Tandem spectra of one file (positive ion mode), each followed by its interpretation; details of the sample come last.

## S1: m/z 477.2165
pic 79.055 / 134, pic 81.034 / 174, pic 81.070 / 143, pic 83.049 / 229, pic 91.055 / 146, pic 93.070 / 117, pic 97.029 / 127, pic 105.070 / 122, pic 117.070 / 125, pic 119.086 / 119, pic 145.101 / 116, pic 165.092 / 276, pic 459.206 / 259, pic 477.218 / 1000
Low-mass fragments fit 165.092 C10H13O2+, 119.086 C9H11+, 117.070 C9H9+, 105.070 C8H9+, 97.029 C5H5O2+, 93.070 C7H9+, 91.055 C7H7+, 83.049 C5H7O+, 81.070 C6H9+, 81.034 C5H5O+, 79.055 C6H7+. Often a marker: 91.055 (benzyl or tropylium); isomers are possible. Eluted at 0.8 min.

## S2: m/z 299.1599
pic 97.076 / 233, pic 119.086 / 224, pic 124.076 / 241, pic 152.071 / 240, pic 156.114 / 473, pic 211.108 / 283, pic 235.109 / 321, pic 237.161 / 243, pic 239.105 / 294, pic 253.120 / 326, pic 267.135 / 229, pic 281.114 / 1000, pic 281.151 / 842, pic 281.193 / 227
Low-mass fragments fit 156.114 C7H14N3O+, 152.071 C8H10NO2+, 124.076 C7H10NO+, 119.086 C9H11+, 97.076 C5H9N2+. Eluted at 0.7 min.

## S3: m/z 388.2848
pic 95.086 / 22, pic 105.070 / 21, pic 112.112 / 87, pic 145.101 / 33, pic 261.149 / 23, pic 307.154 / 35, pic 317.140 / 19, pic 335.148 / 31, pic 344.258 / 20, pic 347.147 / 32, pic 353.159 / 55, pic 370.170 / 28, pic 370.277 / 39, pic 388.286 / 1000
Low-mass fragments fit 112.112 C7H14N+, 105.070 C8H9+, 95.086 C7H11+. Eluted at 6.0 min.

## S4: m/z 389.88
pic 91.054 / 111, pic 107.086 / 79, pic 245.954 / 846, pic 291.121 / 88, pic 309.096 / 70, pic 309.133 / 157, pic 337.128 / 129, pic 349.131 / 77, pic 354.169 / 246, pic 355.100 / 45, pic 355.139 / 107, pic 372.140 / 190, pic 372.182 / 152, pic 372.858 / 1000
Low-mass fragments fit 107.086 C8H11+, 91.054 C7H7+. Eluted at 4.2 min.

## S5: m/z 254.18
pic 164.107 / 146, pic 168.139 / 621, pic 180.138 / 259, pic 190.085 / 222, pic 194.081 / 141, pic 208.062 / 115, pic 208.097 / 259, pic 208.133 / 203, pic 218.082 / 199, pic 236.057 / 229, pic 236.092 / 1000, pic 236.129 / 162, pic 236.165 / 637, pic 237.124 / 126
Unassigned. Eluted at 2.1 min.

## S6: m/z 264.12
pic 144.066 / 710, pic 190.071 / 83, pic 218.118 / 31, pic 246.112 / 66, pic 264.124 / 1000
Low-mass fragments fit 144.066 C6H10NO3+. Eluted at 1.3 min.

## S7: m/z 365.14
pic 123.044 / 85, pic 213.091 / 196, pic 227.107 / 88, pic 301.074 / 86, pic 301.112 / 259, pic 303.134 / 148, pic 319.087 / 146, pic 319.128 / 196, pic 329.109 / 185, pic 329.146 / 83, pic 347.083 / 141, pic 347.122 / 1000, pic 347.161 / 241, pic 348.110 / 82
Low-mass fragments fit 123.044 C7H7O2+. Eluted at 2.1 min.

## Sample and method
Source given for the study: environmental samples
Mass spectrometer: Q Exactive
Preparation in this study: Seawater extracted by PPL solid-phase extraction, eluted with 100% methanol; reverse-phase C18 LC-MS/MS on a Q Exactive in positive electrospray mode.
Sample metadata: latitude and longitude as deposited: 34.85 N, 121.50 W; method: C18 reverse phase, positive ESI, Q Exactive; extract: PPL solid-phase extraction, methanol elution; material: seawater dissolved organic matter
Data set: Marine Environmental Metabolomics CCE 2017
